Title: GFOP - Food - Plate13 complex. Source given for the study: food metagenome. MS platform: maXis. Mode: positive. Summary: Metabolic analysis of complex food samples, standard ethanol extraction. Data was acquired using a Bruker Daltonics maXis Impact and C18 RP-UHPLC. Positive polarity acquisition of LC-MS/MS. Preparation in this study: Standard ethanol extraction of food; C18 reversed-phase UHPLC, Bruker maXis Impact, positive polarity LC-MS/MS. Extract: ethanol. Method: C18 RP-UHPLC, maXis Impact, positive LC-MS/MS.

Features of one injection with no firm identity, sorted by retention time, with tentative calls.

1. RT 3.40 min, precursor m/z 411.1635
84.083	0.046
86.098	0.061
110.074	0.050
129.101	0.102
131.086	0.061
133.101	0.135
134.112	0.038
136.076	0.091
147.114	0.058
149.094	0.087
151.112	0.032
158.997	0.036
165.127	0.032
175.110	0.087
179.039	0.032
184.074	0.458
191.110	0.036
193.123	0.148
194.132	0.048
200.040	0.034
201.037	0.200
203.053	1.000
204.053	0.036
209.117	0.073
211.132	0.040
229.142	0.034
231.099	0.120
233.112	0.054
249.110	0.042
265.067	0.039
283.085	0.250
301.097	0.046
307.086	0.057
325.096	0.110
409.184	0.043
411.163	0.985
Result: Precursor loses C6H12O6 to 231.099. Low-mass fragments fit 133.101 C10H13+, 131.086 C10H11+.

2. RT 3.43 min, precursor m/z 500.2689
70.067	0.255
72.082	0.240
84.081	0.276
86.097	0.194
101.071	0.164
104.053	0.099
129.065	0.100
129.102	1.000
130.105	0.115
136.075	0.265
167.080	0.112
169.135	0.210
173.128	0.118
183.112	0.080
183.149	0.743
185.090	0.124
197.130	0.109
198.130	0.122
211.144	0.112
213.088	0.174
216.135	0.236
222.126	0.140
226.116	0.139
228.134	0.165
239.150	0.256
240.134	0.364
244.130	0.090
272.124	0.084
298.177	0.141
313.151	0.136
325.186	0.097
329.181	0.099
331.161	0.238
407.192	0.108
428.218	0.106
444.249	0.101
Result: Low-mass fragments fit 101.071 C4H9N2O+, 86.097 C5H12N+, 84.081 C5H10N+.

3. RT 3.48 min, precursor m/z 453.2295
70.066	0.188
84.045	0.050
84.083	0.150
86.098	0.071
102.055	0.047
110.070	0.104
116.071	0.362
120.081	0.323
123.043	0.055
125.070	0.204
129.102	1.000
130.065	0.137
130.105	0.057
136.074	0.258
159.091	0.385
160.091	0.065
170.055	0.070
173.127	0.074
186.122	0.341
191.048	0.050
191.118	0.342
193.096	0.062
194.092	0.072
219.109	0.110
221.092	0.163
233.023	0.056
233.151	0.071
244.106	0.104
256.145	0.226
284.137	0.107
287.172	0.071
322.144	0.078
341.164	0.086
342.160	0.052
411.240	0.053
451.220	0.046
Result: Low-mass fragments fit 170.055 C6H8N3O3+, 130.065 C9H8N+, 120.081 C8H10N+, 116.071 C5H10NO2+, 84.045 C4H6NO+.

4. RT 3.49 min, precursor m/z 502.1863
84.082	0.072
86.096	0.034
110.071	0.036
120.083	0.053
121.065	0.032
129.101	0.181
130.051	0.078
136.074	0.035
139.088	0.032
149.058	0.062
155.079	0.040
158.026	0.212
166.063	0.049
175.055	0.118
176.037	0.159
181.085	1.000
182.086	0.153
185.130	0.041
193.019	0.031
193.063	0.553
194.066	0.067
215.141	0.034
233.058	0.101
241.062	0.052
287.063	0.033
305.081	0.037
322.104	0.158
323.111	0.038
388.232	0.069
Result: Low-mass fragments fit 130.051 C5H8NO3+, 84.082 C5H10N+.

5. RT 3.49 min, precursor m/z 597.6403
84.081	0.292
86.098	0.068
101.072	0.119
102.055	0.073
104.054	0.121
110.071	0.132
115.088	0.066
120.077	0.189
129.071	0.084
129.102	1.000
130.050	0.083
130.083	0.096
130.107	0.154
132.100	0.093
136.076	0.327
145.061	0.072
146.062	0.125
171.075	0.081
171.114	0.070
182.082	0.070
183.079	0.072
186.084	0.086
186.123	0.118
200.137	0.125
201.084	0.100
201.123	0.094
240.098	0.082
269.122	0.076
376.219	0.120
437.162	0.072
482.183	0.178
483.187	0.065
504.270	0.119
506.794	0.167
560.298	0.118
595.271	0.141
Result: Low-mass fragments fit 130.050 C5H8NO3+, 110.071 C5H8N3+, 102.055 C4H8NO2+, 101.072 C4H9N2O+, 84.081 C5H10N+.

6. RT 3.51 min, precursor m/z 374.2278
70.066	0.058 C4H8N+
84.046	0.108
84.080	0.074 C5H10N+
86.061	0.037
86.097	0.933 C5H12N+
123.043	0.036
124.111	0.036
129.102	0.235 C6H13N2O+
130.048	0.211
132.101	1.000 C6H14NO2+
133.104	0.157
141.101	0.100
142.046	0.097
152.105	0.175
154.155	0.044
155.080	0.070 C7H11N2O2+
156.104	0.043
165.095	0.039
170.117	0.054 C9H16NO2+
188.069	0.055 C11H10NO2+
198.112	0.648 C10H16NO3+
199.118	0.068
201.123	0.121 C9H17N2O3+
208.093	0.050 C6H14N3O5+
215.134	0.050
226.106	0.049 C11H16NO4+
242.120	0.068
243.133	0.071 C11H19N2O4+
244.117	0.516 C11H18NO5+
261.144	0.965 C11H21N2O5+
262.147	0.093
303.056	0.054
374.229	0.107 C17H32N3O6+ precursor
Result: Likely formula C17H31N3O6 ([M+H]+, ion C17H32N3O6+). Class: Carboxylic acids and derivatives.
Ranked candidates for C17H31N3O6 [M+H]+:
CC(C)CC(N)C(=O)NC(CCC(=O)NC(CC(C)C)C(=O)O)C(=O)O (in silico) 0.09
CCC(C)C(N)C(=O)NC(CCC(=O)NC(CC(C)C)C(=O)O)C(=O)O (in silico) 0.03
other 0.88

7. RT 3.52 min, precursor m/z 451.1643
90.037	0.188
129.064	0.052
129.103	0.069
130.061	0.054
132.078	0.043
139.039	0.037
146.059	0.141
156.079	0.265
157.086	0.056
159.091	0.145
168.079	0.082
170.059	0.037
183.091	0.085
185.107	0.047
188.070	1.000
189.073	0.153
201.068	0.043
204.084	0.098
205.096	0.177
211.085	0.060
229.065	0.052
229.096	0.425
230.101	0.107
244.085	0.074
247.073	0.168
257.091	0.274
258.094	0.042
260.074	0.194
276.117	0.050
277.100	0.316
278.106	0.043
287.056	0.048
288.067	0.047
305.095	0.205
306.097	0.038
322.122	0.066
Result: Low-mass fragments fit 159.091 C10H11N2+, 129.103 C6H13N2O+. Formula candidates: C20H27N4O6S+ (100% of fragment height).

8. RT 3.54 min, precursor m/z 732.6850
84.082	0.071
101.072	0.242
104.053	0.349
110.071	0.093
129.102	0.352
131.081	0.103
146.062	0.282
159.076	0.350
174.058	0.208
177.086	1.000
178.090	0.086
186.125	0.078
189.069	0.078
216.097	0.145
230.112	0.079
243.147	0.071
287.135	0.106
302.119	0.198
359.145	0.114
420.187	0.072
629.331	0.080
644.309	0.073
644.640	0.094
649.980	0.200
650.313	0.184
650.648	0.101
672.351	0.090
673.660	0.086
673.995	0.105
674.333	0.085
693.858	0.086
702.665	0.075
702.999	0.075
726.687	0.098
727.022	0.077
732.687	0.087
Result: Low-mass fragments fit 131.081 C5H11N2O2+, 101.072 C4H9N2O+, 84.082 C5H10N+.

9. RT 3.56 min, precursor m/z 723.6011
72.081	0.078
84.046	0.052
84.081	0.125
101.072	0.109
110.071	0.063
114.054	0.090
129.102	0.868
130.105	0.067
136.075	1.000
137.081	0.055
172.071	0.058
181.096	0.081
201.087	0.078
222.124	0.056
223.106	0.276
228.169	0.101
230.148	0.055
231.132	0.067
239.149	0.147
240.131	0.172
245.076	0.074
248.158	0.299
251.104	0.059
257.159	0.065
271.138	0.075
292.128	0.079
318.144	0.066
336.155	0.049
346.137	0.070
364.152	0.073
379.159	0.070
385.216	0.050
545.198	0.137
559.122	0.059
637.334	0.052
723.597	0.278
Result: Low-mass fragments fit 84.081 C5H10N+, 72.081 C4H10N+.

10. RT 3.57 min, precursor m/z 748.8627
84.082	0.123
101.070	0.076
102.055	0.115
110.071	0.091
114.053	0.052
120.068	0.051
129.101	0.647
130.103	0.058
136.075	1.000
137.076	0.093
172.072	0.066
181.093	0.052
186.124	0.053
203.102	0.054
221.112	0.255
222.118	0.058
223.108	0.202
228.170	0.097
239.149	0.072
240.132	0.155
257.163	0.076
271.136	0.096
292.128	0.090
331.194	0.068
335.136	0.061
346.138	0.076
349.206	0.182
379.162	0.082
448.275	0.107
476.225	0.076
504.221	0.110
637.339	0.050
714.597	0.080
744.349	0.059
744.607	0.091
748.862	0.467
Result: Low-mass fragments fit 102.055 C4H8NO2+, 101.070 C4H9N2O+.

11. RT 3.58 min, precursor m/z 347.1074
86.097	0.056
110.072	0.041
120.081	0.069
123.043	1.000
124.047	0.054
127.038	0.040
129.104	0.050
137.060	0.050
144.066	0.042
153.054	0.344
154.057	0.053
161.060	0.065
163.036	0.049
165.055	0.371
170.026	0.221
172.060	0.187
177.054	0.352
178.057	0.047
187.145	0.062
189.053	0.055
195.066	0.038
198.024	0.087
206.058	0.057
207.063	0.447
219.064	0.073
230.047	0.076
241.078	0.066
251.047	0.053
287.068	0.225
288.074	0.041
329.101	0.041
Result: Low-mass fragments fit 120.081 C8H10N+, 86.097 C5H12N+.

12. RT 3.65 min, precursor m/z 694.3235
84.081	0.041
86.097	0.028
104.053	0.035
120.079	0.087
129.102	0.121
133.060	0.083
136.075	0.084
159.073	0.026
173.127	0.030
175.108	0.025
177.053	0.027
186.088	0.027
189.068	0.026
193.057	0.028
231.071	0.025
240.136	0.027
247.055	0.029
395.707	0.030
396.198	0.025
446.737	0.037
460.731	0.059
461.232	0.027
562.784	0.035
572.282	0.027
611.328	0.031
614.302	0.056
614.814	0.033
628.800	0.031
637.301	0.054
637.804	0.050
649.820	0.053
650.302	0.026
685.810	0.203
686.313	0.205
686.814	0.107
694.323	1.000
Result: Low-mass fragments fit 86.097 C5H12N+, 84.081 C5H10N+.

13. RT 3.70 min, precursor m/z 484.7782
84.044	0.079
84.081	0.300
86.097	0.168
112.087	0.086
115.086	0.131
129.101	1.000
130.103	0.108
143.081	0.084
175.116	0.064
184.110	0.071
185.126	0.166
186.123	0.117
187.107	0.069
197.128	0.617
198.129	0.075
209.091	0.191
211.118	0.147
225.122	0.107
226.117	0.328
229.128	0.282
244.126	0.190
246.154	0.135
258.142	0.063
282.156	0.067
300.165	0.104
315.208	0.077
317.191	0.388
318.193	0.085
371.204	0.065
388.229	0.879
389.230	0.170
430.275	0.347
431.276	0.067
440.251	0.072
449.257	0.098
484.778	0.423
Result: Low-mass fragments fit 143.081 C6H11N2O2+, 115.086 C5H11N2O+, 84.081 C5H10N+, 84.044 C4H6NO+.

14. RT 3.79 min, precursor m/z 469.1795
109.028	0.044 C6H5O2+
127.039	0.037
129.102	0.031
175.036	0.033
175.087	0.099 C10H11N2O+
191.080	1.000 C10H11N2O2+
192.082	0.083
207.063	0.050 C11H11O4+
289.116	0.173 C12H19NO7+•
290.121	0.038
307.127	0.586 C15H19N2O5+
308.132	0.111
325.137	0.489 C15H21N2O6+
326.139	0.083
331.129	0.041 C17H19N2O5+
349.140	0.037
397.139	0.041 C21H21N2O6+ (H8O4 lost)
415.151	0.059 C21H23N2O7+ (3 H2O lost)
416.151	0.039
433.156	0.056
451.173	0.038
Result: Best ion formula, uncertain: C21H29N2O10+.

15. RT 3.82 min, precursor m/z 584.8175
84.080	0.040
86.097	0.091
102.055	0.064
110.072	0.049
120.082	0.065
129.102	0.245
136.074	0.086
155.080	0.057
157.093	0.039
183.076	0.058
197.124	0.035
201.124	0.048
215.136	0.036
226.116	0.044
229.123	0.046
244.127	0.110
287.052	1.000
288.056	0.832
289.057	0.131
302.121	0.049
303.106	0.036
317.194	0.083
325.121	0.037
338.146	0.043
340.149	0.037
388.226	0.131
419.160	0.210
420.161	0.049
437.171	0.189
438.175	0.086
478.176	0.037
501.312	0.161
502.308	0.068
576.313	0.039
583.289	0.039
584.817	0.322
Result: Low-mass fragments fit 120.082 C8H10N+, 102.055 C4H8NO2+, 86.097 C5H12N+.
